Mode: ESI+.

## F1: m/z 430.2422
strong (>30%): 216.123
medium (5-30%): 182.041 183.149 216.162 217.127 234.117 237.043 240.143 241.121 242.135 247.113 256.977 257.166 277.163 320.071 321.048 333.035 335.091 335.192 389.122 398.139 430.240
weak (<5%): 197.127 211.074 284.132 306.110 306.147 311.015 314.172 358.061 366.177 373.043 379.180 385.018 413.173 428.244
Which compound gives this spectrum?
Best ion formula, uncertain: C21H36NO8+. This scan alone may not settle the call. Confidence 0.79. It comes off at 3.4 min.
Annotated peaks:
216.123 C10H18NO4+
240.143 C9H22NO6+
277.163 C13H25O6+
284.132 C10H22NO8+
430.240 C21H36NO8+ precursor

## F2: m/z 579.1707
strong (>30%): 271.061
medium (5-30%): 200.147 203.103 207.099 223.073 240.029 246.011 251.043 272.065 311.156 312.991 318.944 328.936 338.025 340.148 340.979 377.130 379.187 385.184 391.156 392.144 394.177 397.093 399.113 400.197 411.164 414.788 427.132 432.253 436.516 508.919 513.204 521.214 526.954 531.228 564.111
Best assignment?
The ion is C27H31O14+. This scan alone may not settle the call. Some main peaks are unassigned, so the spectrum may be mixed. It comes off at 3.5 min.

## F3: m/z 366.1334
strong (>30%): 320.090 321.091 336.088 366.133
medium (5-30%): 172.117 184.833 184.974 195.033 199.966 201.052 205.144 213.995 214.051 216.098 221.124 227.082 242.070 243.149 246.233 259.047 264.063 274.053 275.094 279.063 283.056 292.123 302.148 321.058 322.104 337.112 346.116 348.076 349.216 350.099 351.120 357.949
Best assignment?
Ion C21H20NO5+, likely [M+H]+ of C21H19NO5; structure open. It comes off at 4.0 min.

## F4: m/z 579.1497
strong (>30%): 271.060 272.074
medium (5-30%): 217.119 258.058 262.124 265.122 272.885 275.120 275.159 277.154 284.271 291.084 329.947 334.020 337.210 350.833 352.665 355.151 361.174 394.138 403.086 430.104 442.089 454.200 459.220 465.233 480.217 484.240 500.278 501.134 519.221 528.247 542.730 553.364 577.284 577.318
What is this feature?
Best ion formula, uncertain: C30H27O12+. It comes off at 4.3 min.

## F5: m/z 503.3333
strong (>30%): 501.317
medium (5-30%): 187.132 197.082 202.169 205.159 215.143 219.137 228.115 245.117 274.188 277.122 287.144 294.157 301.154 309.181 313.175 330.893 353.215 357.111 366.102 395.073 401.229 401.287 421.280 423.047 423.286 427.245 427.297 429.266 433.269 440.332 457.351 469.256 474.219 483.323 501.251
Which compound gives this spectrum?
Best ion formula, uncertain: C28H48NaO6+. It comes off at 4.4 min.

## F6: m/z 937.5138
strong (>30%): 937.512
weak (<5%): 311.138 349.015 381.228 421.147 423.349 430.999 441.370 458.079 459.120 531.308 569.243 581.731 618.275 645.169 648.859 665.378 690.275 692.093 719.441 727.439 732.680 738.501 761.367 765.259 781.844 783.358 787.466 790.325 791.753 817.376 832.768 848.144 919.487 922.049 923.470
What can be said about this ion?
Best ion formula, uncertain: C47H78NaO17+. Another ion of the same compound would help confirm this. It comes off at 5.2 min.

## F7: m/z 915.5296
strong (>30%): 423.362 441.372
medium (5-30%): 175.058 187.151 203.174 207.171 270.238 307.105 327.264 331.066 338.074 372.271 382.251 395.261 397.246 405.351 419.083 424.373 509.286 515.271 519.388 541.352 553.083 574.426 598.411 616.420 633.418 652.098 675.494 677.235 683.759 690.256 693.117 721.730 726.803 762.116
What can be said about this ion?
Best ion formula, uncertain: C47H79O17+. It comes off at 5.2 min.

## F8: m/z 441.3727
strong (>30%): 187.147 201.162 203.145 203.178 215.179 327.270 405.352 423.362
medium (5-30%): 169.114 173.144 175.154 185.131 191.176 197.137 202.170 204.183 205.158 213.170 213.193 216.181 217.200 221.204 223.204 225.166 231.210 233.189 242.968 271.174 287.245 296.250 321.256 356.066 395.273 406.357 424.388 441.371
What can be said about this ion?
The ion is C30H49O2+. It comes off at 5.2 min.

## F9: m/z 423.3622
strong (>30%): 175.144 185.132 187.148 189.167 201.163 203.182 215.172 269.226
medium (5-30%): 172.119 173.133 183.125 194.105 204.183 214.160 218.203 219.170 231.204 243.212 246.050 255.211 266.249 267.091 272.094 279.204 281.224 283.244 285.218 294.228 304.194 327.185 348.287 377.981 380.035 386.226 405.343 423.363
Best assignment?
Best ion formula, uncertain: C30H47O+. Some main peaks are unassigned, so the spectrum may be mixed. It comes off at 5.2 min.

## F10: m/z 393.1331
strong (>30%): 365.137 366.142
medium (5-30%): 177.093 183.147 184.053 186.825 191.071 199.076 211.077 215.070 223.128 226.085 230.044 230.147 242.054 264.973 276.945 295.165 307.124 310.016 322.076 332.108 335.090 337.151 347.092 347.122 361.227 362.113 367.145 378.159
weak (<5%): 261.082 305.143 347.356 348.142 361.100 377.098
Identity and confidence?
[M+H-H2O]+ of C23H22O7; probably Tephrosin, COc1cc2c(cc1OC)C1(O)C(=O)c3ccc4c(c3OC1CO2)C=CC(C)(C)O4 or a near isomer. Class: Isoflavonoids. Confidence 0.84. It comes off at 5.8 min.
Possible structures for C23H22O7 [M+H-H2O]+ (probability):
Tephrosin, COc1cc2c(cc1OC)C1(O)C(=O)c3ccc4c(c3OC1CO2)C=CC(C)(C)O4: 9%
Sarcolobine, COc1cc2c(cc1OC)C1(O)C(=O)c3ccc4c(c3OC1CO2)C1C(O4)C1(C)C: 6%
[IIN-based: Match], C=C(C)C1Cc2c(ccc3c2OC2COc4cc(OC)c(OC)cc4C2(O)C3=O)O1: 4%
not listed: 81%
Annotated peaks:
199.076 C13H11O2+
215.070 C13H11O3+
335.090 C20H15O5+
347.092 C21H15O5+
365.137 C22H21O5+

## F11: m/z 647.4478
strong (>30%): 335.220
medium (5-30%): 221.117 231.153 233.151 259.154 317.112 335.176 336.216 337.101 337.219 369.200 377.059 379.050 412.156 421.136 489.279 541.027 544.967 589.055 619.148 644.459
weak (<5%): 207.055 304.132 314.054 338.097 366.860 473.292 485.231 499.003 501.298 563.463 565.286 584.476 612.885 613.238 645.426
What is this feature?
Best ion formula, uncertain: C36H64NaO8+. Confidence 0.83. It comes off at 5.9 min.
Annotated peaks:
221.117 C13H17O3+
233.151 C13H22NaO2+
259.154 C13H23O5+
563.463 C33H64NaO5+

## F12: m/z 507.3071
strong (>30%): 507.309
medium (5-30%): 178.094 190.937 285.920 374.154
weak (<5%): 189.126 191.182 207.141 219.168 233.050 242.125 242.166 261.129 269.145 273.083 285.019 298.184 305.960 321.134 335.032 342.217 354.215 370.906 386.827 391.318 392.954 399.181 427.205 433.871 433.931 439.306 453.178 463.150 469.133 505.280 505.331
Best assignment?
The ion is C30H44NaO5+. Another ion of the same compound would help confirm this. It comes off at 5.9 min.

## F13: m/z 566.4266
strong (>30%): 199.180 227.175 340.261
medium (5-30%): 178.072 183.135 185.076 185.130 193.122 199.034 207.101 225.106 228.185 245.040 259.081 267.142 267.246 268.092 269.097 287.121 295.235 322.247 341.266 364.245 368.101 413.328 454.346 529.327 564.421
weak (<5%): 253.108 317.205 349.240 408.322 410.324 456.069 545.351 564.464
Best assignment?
Ion C30H56N5O5+, likely [M+H]+ of C30H55N5O5; structure open. Class: Carboxylic acids and derivatives. Confidence 0.80. It comes off at 6.8 min.
Possible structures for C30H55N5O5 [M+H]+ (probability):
CC(C)CC1NC(=O)C(CC(C)C)NC(=O)C(CC(C)C)NC(=O)C(CC(C)C)NC(=O)C(CC(C)C)NC1=O: 18%
Cyclo-(L-Ile-Leu-Leu-Leu-Leu), CCC(C)C1NC(=O)C(CC(C)C)NC(=O)C(CC(C)C)NC(=O)C(CC(C)C)NC(=O)C(CC(C)C)NC1=O: 11%
Viscumamide, CCC(C)C1NC(=O)C(CC(C)C)NC(=O)C(C(C)CC)NC(=O)C(CC(C)C)NC(=O)C(CC(C)C)NC1=O: 10%
Clavatustide C, CCC(C)C1NC(=O)C(CC(C)C)NC(=O)C(CC(C)C)NC(=O)C(CC(C)C)NC(=O)C(C(C)CC)NC1=O: 7%
not listed: 54%
Annotated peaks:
178.072 C7H8N5O+
193.122 C12H17O2+
199.180 C11H23N2O+
207.101 C12H15O3+
227.175 C12H23N2O2+
268.092 C11H14N3O5+
269.097 C20H13O+
295.235 C12H31N4O4+
408.322 C23H42N3O3+

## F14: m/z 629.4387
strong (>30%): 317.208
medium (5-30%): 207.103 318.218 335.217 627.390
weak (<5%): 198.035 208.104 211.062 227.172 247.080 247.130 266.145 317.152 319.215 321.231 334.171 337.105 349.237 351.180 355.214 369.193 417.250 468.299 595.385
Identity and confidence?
Best ion formula, uncertain: C36H62NaO7+. Another ion of the same compound would help confirm this. Confidence 0.88. It comes off at 6.8 min.
Annotated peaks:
317.208 C18H30NaO3+

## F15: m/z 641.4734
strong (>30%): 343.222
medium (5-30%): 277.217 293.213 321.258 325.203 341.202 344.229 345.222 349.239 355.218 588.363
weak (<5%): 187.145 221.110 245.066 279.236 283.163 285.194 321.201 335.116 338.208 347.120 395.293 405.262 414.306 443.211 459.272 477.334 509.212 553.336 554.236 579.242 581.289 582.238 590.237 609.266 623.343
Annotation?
Best ion formula, uncertain: C38H66NaO6+. It comes off at 7.0 min.

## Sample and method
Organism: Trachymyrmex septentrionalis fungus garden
Mass spectrometer: maXis
Study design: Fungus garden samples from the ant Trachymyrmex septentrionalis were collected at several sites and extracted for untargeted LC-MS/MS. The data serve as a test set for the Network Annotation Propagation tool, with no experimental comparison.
Run details: extract: dichloromethane/methanol; material: fungus garden; method: C18 reversed phase, ESI, maXis Q-TOF
Dataset: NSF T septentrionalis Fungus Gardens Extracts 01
